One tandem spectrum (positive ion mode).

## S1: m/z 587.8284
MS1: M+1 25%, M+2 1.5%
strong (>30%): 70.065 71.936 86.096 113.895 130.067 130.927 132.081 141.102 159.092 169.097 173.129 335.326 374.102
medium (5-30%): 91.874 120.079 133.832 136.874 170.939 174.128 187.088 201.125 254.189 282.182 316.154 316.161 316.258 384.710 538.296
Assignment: No formula scored well. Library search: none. Retention 7.0 min. Collision energy 15.

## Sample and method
MS platform: Waters SYNAPT G2-S
